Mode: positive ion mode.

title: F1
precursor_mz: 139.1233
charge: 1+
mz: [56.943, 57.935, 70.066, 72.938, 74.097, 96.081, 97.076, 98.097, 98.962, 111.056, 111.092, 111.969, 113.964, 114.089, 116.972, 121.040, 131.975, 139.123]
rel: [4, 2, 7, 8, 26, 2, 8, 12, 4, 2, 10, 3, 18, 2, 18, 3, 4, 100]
Best ion formula, uncertain: C8H15N2+. This spectrum alone may not be enough to confirm it. Estimated probability 0.83. Retention time: 6.4 min.
Peak assignments: 70.066 C4H8N+ (C4H7N lost) | 74.097 C4H12N+ (C4H3N lost) | 96.081 C6H10N+ (C2H5N lost) | 97.076 C5H9N2+ (C3H6 lost) | 98.097 C6H12N+ (C2H3N lost) | 111.092 C6H11N2+ (C2H4 lost) | 139.123 C8H15N2+ (precursor)

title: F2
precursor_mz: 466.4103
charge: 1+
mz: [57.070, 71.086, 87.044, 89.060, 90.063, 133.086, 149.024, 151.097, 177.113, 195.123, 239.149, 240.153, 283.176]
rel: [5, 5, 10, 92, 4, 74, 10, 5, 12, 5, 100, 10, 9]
C25H56NO6+; most likely C25H52O6 as [M+NH4]+. No structure assigned. Estimated probability 0.87. Retention time: 6.3 min.
Possible structures for C25H52O6 [M+NH4]+ (probability): CCCCCCCCCCCCCCCOCCOCCOCCOCCOCCO, p=0.29 | CCCCCCCCCCCCCC(C)OCCOCCOCCOCCOCCO (in silico), p=0.06 | not listed, p=0.65
Peak assignments: 57.070 C4H9+ | 71.086 C5H11+ | 87.044 C4H7O2+ | 151.097 C6H15O4+ | 195.123 C8H19O5+ | 239.149 C10H23O6+

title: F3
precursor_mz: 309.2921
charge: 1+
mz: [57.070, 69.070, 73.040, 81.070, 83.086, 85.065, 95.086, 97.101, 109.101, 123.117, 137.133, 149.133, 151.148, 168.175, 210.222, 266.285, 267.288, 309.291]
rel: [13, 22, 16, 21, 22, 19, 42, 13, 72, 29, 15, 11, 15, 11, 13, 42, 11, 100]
Fragments with one fitting formula: 168.175 C11H22N+, 151.148 C11H19+, 149.133 C11H17+, 137.133 C10H17+, 109.101 C8H13+, 97.101 C7H13+, 95.086 C7H11+, 85.065 C5H9O+, 83.086 C6H11+, 81.070 C6H9+, 73.040 C2H5N2O+, 69.070 C5H9+, 57.070 C4H9+. No formula scored well. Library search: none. Retention time: 6.3 min.

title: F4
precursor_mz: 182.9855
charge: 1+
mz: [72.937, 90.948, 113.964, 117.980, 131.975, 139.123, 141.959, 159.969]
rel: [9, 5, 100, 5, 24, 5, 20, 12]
Reads as inorganic or metal-containing ion. Estimated probability 0.80. Retention time: 6.3 min.

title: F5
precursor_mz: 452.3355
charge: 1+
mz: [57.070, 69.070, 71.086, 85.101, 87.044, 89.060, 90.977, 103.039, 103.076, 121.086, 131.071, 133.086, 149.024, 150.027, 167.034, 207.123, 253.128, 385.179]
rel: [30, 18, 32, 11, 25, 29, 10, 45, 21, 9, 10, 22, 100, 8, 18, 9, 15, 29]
Best ion formula, uncertain: C24H47NNaO5+. This ion alone may not settle the call. Estimated probability 0.88. Retention time: 6.4 min.
Peak assignments: 57.070 C4H9+ | 69.070 C5H9+ | 71.086 C5H11+ | 85.101 C6H13+ | 87.044 C4H7O2+ | 103.039 C4H7O3+ | 103.076 C5H11O2+ | 131.071 C6H11O3+ | 207.123 C9H19O5+

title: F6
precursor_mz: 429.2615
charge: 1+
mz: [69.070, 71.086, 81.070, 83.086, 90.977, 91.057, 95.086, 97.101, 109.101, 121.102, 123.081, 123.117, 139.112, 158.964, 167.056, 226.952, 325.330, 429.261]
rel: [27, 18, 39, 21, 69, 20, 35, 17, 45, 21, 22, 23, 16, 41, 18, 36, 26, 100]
Best ion formula, uncertain: C24H38NaO5+. This scan alone may not settle the call. Estimated probability 0.72. Retention time: 6.4 min.
Peak assignments: 69.070 C5H9+ | 71.086 C5H11+ | 81.070 C6H9+ | 83.086 C6H11+ | 95.086 C7H11+ | 97.101 C7H13+ | 109.101 C8H13+ | 123.081 C8H11O+ | 139.112 C9H15O+ | 429.261 C24H38NaO5+ (precursor)

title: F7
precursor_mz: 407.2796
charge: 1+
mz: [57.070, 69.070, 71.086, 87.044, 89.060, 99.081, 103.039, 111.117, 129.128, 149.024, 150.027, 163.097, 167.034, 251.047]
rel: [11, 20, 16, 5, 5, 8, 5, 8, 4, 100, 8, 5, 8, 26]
C24H39O5+; most likely C24H38O5 as [M+H]+. No structure assigned. Estimated probability 0.76. Retention time: 6.4 min.
Peak assignments: 57.070 C4H9+ | 69.070 C5H9+ | 71.086 C5H11+ | 87.044 C4H7O2+ | 99.081 C6H11O+ | 103.039 C4H7O3+ | 111.117 C8H15+ | 129.128 C8H17O+ | 149.024 C8H5O3+ | 163.097 C7H15O4+ | 167.034 C8H7O4+

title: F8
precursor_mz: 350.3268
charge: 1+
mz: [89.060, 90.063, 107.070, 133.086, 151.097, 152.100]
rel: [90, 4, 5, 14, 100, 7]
[M+NH4]+ of C19H40O4; a weak lead is 2-[2-(2-tridecoxyethoxy)ethoxy]ethanol, CCCCCCCCCCCCCOCCOCCOCCO or something close to it. Likely class: Organooxygen compounds. Estimated probability 0.50. Retention time: 6.3 min.
Possible structures for C19H40O4 [M+NH4]+ (probability): 2-[2-(2-tridecoxyethoxy)ethoxy]ethanol, CCCCCCCCCCCCCOCCOCCOCCO, p=0.50 | 2-[2-(2-tridecan-2-yloxyethoxy)ethoxy]ethanol, CCCCCCCCCCCC(C)OCCOCCOCCO, p=0.09 | not listed, p=0.41
Peak assignments: 107.070 C4H11O3+ | 151.097 C6H15O4+ (C13H29N lost)

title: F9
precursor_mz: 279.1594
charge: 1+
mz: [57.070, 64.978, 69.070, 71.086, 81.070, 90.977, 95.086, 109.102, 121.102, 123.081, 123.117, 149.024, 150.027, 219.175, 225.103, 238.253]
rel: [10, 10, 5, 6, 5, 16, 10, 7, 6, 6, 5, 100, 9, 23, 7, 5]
[M+H]+ of C16H22O4; a weak lead is Dibutyl phthalate, CCCCOC(=O)c1ccccc1C(=O)OCCCC or something close to it. Likely class: Benzene and substituted derivatives. Estimated probability 0.55. Retention time: 6.4 min.
Possible structures for C16H22O4 [M+H]+ (probability): Dibutyl phthalate, CCCCOC(=O)c1ccccc1C(=O)OCCCC, p=0.25 | Octyl hydrogen phthalate, CCCCCCCCOC(=O)c1ccccc1C(=O)O, p=0.07 | MEHP, CCCCC(CC)COC(=O)c1ccccc1C(=O)O, p=0.05 | Diisobutyl phthalate, CC(C)COC(=O)c1ccccc1C(=O)OCC(C)C, p=0.04 | not listed, p=0.59
Peak assignments: 57.070 C4H9+ | 69.070 C5H9+ | 71.086 C5H11+ | 81.070 C6H9+ (C10H14O4 lost) | 95.086 C7H11+ (C9H12O4 lost) | 109.102 C8H13+ (C8H10O4 lost) | 123.081 C8H11O+ (C8H12O3 lost) | 149.024 C8H5O3+ (C8H18O lost)

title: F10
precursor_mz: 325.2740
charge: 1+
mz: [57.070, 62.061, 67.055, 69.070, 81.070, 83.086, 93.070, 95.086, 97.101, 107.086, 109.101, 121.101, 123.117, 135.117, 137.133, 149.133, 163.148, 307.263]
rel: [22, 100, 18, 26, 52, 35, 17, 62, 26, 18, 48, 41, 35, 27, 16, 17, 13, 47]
Composition C20H37O3+; not identified further. Estimated probability 0.91. Retention time: 6.3 min.
Peak assignments: 57.070 C4H9+ | 67.055 C5H7+ | 69.070 C5H9+ | 81.070 C6H9+ | 83.086 C6H11+ | 93.070 C7H9+ | 95.086 C7H11+ | 97.101 C7H13+ | 107.086 C8H11+ | 109.101 C8H13+ | 135.117 C10H15+ (C10H22O3 lost) | 137.133 C10H17+ (C10H20O3 lost) | 149.133 C11H17+ (C9H20O3 lost) | 163.148 C12H19+ (C8H18O3 lost) | 307.263 C20H35O2+ (H2O lost)

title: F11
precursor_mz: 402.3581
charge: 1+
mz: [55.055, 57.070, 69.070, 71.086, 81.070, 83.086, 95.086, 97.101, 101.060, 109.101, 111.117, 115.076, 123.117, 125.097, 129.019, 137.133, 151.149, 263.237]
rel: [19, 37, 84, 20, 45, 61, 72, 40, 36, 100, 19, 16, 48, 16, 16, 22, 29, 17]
C23H48NO4+; most likely C23H44O4 as [M+NH4]+. No structure assigned. Estimated probability 0.85. Retention time: 6.4 min.
Peak assignments: 55.055 C4H7+ | 57.070 C4H9+ | 69.070 C5H9+ | 71.086 C5H11+ | 81.070 C6H9+ | 83.086 C6H11+ | 95.086 C7H11+ | 97.101 C7H13+ | 101.060 C5H9O2+ | 109.101 C8H13+ | 111.117 C8H15+ | 115.076 C6H11O2+ | 125.097 C8H13O+ | 137.133 C10H17+ | 151.149 C11H19+

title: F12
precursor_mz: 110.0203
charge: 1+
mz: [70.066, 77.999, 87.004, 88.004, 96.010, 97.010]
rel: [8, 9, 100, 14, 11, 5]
Reads as magnesium adduct ion (MgC2H4N3O+). This scan alone may not settle the call. Estimated probability 0.89. Retention time: 6.3 min.

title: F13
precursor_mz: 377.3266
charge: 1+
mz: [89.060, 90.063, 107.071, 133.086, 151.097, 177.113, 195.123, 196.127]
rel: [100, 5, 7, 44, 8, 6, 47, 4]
[M+H]+ of C21H44O5; a weak lead is 2-[2-[2-(2-tridecoxyethoxy)ethoxy]ethoxy]ethanol, CCCCCCCCCCCCCOCCOCCOCCOCCO or something close to it. Likely class: Organooxygen compounds. Estimated probability 0.60. Retention time: 6.3 min.
Possible structures for C21H44O5 [M+H]+ (probability): 2-[2-[2-(2-tridecoxyethoxy)ethoxy]ethoxy]ethanol, CCCCCCCCCCCCCOCCOCCOCCOCCO, p=0.60 | not listed, p=0.40
Peak assignments: 107.071 C4H11O3+ | 151.097 C6H15O4+ | 195.123 C8H19O5+ (C13H26 lost)

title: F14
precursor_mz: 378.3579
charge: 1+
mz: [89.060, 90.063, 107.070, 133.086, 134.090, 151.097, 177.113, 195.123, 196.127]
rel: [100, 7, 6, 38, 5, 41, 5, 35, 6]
Best ion formula, uncertain: C21H48NO4+. Estimated probability 0.62. Retention time: 6.3 min.
Possible structures for C21H44O4 [M+NH4]+ (probability): 2-[2-(2-pentadecoxyethoxy)ethoxy]ethanol, CCCCCCCCCCCCCCCOCCOCCOCCO, p=0.43 | not listed, p=0.57
Peak assignments: 107.070 C4H11O3+ | 151.097 C6H15O4+

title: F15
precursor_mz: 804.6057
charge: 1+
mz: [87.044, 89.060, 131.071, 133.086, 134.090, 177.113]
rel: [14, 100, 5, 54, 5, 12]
Best ion formula, uncertain: C40H86NO14+. Likely class: Organooxygen compounds. Estimated probability 0.50. Retention time: 6.4 min.
Possible structures for C40H82O14 [M+NH4]+ (probability): CCCCCCCCCCCCCCOCCOCCOCCOCCOCCOCCOCCOCCOCCOCCOCCOCCOCCO, p=0.42 | not listed, p=0.58
Peak assignments: 87.044 C4H7O2+ | 89.060 C4H9O2+ | 131.071 C6H11O3+ | 133.086 C6H13O3+ | 177.113 C8H17O4+

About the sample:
Acquired on: Q Exactive
Sample: run type: blank
Study: U19 T1000 Serum Untargeted Metabolomics
